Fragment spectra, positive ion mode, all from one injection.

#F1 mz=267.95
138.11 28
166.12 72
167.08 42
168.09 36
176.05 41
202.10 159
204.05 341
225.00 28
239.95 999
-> Likely inorganic or metal-containing ion. This scan alone may not settle the call. (p = 0.77). Retention 41 s. Energy setting: 35.

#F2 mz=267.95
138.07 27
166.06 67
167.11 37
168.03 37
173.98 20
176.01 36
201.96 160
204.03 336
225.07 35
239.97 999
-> Likely inorganic or metal-containing ion. This scan alone may not settle the call. (p = 0.78). Retention 36 s. Energy setting: 35.

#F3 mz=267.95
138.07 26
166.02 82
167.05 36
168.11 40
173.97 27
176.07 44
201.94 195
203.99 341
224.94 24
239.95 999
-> Likely inorganic or metal-containing ion. This scan alone may not settle the call. (p = 0.78). Retention 30 s. Energy setting: 35.

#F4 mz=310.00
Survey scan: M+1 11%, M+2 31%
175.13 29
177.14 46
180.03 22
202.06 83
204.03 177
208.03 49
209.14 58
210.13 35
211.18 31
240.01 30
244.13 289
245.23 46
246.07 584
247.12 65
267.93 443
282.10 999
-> Likely inorganic or metal-containing ion. This scan alone may not settle the call. (p = 0.78). Retention 31 s. Energy setting: 35.

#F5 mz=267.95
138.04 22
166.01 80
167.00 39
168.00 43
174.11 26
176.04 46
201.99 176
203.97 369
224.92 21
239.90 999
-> Likely inorganic or metal-containing ion. (p = 0.80). Retention 33 s. Energy setting: 35.

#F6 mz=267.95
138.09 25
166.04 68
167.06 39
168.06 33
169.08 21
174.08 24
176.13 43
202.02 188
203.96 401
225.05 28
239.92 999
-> Likely inorganic or metal-containing ion. This scan alone may not settle the call. (p = 0.78). Retention 40 s. Energy setting: 35.

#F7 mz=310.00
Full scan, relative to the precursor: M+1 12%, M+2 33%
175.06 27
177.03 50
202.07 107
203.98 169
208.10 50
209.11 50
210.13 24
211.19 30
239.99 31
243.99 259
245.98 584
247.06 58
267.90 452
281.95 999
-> Likely inorganic or metal-containing ion. This scan alone may not settle the call. (p = 0.78). Retention 36 s. Energy setting: 35.

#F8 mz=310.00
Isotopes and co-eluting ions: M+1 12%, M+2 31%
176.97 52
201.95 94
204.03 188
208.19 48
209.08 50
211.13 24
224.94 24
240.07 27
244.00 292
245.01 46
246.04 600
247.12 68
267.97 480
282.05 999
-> Likely inorganic or metal-containing ion. This scan alone may not settle the call. (p = 0.78). Retention 34 s. Energy setting: 35.

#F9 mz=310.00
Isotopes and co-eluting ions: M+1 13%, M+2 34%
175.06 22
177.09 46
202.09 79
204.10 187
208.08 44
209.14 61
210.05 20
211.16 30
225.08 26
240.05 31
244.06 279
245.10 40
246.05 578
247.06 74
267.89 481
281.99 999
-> Likely inorganic or metal-containing ion. This scan alone may not settle the call. (p = 0.78). Retention 42 s. Energy setting: 35.

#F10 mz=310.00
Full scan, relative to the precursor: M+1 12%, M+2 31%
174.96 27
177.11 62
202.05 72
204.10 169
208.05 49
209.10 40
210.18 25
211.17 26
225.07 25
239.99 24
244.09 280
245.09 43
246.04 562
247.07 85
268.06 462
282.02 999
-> Likely inorganic or metal-containing ion. This scan alone may not settle the call. (p = 0.78). Retention 39 s. Energy setting: 35.

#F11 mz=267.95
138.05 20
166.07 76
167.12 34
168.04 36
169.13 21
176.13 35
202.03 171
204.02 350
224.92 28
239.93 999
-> Likely inorganic or metal-containing ion. This scan alone may not settle the call. (p = 0.77). Retention 31 s. Energy setting: 35.

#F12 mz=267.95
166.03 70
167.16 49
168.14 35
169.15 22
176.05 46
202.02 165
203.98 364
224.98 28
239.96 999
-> Likely inorganic or metal-containing ion. This scan alone may not settle the call. (p = 0.76). Retention 35 s. Energy setting: 35.

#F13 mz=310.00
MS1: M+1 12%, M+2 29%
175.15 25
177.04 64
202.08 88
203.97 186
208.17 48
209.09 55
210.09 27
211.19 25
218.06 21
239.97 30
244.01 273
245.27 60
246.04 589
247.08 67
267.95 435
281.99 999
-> Likely inorganic or metal-containing ion. This scan alone may not settle the call. (p = 0.78). Retention 32 s. Energy setting: 35.

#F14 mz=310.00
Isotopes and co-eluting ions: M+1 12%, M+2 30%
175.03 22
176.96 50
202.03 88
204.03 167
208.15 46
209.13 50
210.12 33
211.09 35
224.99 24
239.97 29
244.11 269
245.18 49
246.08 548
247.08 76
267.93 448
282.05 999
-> Likely inorganic or metal-containing ion. This scan alone may not settle the call. (p = 0.78). Retention 37 s. Energy setting: 35.

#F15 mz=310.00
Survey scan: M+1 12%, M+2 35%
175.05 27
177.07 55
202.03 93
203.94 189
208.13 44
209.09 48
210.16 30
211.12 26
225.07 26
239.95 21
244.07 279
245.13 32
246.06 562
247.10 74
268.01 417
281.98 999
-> Likely inorganic or metal-containing ion. This scan alone may not settle the call. (p = 0.78). Retention 41 s. Energy setting: 35.

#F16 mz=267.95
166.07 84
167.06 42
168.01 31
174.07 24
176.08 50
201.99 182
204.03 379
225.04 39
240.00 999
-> Likely inorganic or metal-containing ion. This scan alone may not settle the call. (p = 0.78). Retention 38 s. Energy setting: 35.

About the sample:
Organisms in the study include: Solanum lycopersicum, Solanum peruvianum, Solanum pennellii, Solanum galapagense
Mass spectrometer: LTQ-FT (Thermo Fisher Scientific)
Sample: cultivar: Micro-Tom; tissue: fruit; organism: Solanum lycopersicum
Study: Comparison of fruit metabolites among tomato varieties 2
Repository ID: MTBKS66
